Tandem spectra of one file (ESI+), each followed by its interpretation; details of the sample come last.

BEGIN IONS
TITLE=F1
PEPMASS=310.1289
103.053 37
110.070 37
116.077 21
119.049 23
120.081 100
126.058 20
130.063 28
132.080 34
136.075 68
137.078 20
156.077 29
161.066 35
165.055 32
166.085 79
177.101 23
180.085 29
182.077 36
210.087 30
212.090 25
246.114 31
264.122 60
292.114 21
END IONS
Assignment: Ion C15H20NO6+, likely [M+H]+ of C15H19NO6; structure open. Eluted at 0.6 min.

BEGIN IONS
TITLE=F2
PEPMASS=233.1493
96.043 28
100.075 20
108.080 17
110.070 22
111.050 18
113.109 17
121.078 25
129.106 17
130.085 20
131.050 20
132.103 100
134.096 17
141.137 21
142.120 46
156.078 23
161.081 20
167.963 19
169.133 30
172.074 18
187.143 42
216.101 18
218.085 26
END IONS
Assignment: Ion C10H21N2O4+, likely [M+H]+ of C10H20N2O4; structure open. Eluted at 0.6 min.

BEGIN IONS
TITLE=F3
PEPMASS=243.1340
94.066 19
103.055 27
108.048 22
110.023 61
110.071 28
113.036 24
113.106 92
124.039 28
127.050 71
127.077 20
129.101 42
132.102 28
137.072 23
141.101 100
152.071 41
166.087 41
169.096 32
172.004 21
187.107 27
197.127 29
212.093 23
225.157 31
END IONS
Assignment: Ion C11H19N2O4+, likely [M+H]+ of C11H18N2O4; structure open. Estimated probability 0.78. Eluted at 0.6 min.
Peak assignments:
197.127 C10H17N2O2+ (loss of CH2O2)
187.107 C8H15N2O3+ (loss of C3H4O)
169.096 C8H13N2O2+ (loss of C3H6O2)
166.087 C9H12NO2+ (loss of C2H7NO2)
152.071 C8H10NO2+ (loss of C3H9NO2)
141.101 C7H13N2O+
132.102 C6H14NO2+
129.101 C6H13N2O+
127.050 C5H7N2O2+
124.039 C6H6NO2+
113.106 C6H13N2+
110.023 C5H4NO2+
94.066 C6H8N+

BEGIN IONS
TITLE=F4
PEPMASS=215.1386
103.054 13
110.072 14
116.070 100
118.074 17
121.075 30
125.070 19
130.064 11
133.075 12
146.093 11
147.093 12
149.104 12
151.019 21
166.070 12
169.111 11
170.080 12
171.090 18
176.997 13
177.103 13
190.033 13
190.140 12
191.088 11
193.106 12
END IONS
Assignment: Tentative composition C10H19N2O3+. This scan alone may not settle the call. Eluted at 0.6 min.

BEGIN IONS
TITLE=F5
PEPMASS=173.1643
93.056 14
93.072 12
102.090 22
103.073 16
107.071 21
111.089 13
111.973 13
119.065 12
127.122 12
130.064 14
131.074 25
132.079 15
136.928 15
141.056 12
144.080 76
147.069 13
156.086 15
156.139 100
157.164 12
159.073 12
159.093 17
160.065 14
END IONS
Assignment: Tentative composition C9H21N2O+. Much of the strong signal is not assigned to this ion. Eluted at 0.7 min.

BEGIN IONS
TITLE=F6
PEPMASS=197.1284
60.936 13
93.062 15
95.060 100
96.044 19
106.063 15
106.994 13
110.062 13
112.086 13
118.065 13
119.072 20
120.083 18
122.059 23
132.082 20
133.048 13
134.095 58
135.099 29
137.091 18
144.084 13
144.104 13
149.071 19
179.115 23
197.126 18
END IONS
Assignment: Ion C10H17N2O2+, likely [M+H]+ of C10H16N2O2; structure open. Eluted at 0.7 min.

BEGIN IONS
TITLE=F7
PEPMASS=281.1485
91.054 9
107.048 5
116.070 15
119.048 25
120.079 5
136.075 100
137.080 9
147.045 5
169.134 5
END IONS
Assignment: [M+H]+ of C14H20N2O4; a weak lead is Tyrosyl-Valine, CC(C)C(NC(=O)C(N)Cc1ccc(O)cc1)C(=O)O or something close to it. Estimated probability 0.51. Eluted at 0.7 min.
Peak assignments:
169.134 C9H17N2O+
136.075 C8H10NO+
119.048 C8H7O+
116.070 C5H10NO2+
107.048 C7H7O+
91.054 C7H7+
Ranked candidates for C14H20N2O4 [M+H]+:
Tyrosyl-Valine, CC(C)C(NC(=O)C(N)Cc1ccc(O)cc1)C(=O)O (0.51)
Val-Tyr, CC(C)C(N)C(=O)NC(Cc1ccc(O)cc1)C(=O)O (0.04)
not listed (0.45)

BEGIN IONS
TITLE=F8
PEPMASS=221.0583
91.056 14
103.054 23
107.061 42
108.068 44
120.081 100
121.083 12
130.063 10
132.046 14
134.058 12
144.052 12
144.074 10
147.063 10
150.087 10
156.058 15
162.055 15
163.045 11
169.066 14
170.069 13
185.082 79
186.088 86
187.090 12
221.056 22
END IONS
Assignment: Tentative composition C10H10ClN4+. Estimated probability 0.74. Eluted at 0.7 min.
Peak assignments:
221.056 C10H10ClN4+ precursor
186.088 C10H10N4+•
185.082 C10H9N4+ (loss of HCl)
134.058 C6H6N4+•
120.081 C8H10N+
108.068 C6H8N2+•
107.061 C6H7N2+
103.054 C8H7+
Ranked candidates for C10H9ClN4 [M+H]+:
4-N-(6-chloropyridazin-3-yl)benzene-1,4-diamine, Nc1ccc(Nc2ccc(Cl)nn2)cc1 (0.11)
Nc1ccc(Nc2nccc(Cl)n2)cc1 (in silico) (0.05)
not listed (0.84)

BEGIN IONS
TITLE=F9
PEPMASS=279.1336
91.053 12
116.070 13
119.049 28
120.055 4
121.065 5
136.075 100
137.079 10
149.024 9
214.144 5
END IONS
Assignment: Likely tyrosyl-proline, NC(Cc1ccc(O)cc1)C(=O)N1CCCC1C(=O)O or a close isomer (C14H18N2O4, [M+H]+). Estimated probability 0.89. Eluted at 0.7 min.
Peak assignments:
149.024 C8H5O3+
136.075 C8H10NO+
121.065 C8H9O+
119.049 C8H7O+
116.070 C5H10NO2+
91.053 C7H7+
Ranked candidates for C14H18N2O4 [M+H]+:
tyrosyl-proline, NC(Cc1ccc(O)cc1)C(=O)N1CCCC1C(=O)O (0.89)
not listed (0.11)

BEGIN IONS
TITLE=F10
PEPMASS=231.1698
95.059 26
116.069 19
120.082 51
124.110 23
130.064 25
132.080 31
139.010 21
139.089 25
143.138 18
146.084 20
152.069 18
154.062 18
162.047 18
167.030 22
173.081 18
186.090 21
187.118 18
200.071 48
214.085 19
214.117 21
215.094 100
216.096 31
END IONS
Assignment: Tentative composition C11H23N2O3+. This scan alone may not settle the call. Much of the strong signal is not assigned to this ion. Eluted at 0.7 min.

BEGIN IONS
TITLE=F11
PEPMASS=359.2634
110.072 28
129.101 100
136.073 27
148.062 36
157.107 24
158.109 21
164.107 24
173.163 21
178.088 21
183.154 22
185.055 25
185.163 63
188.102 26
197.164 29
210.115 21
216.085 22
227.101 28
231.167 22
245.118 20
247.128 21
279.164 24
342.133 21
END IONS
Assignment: Tentative composition C17H35N4O4+. This scan alone may not settle the call. Eluted at 0.8 min.

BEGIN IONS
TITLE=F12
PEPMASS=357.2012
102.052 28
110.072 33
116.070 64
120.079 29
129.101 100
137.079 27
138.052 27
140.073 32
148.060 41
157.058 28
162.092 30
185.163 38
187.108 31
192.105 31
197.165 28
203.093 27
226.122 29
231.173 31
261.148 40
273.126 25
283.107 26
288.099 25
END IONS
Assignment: Formula candidates: C17H29N2O6+, score 0.24. Low-mass fragments fit 116.070 C5H10NO2+. Eluted at 0.8 min.

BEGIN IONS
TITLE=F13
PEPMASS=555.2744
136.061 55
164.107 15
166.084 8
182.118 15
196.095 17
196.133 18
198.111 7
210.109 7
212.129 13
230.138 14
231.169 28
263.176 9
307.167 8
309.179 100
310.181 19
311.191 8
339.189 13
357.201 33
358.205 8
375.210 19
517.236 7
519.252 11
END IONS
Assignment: Mass differences fit 2 H2O to 519.252, C6H12O6 to 375.210, C12H20O10 to 231.169. Low-mass fragments fit 164.107 C10H14NO+. Eluted at 0.8 min.

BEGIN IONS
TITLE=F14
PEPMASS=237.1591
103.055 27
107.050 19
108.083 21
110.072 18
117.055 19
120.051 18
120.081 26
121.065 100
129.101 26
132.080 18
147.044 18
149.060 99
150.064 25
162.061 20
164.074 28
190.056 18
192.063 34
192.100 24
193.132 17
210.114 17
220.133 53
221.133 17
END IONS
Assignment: Tentative composition C13H21N2O2+. Eluted at 0.8 min.

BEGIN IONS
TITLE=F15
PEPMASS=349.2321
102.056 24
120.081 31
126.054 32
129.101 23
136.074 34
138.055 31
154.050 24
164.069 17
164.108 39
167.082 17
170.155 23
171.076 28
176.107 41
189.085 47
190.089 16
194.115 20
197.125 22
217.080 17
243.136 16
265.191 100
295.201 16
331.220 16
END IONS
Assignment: Formula candidates: C16H33N2O6+, score 0.51. The first would be C16H32N2O6 as [M+H]+. If C16H33N2O6+: fragments: 331.220 C16H31N2O5+, 295.201 C16H27N2O3+, 265.191 C15H25N2O2+, 189.085 C7H13N2O4+, 176.107 C11H14NO+, 171.076 C7H11N2O3+, 154.050 C7H8NO3+, 138.055 C7H8NO2+, 129.101 C6H13N2O+, 126.054 C6H8NO2+, 120.081 C8H10N+, 102.056 C4H8NO2+. Mass differences fit H2O to 331.220, 3 H2O to 295.201. Eluted at 0.9 min.

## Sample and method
Organisms in the study include: Homo sapiens, Rattus norvegicus
Acquired on: maXis
Preparation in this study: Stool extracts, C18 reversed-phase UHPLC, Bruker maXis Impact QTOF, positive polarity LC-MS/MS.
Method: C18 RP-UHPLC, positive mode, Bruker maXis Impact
Material: stool
Project: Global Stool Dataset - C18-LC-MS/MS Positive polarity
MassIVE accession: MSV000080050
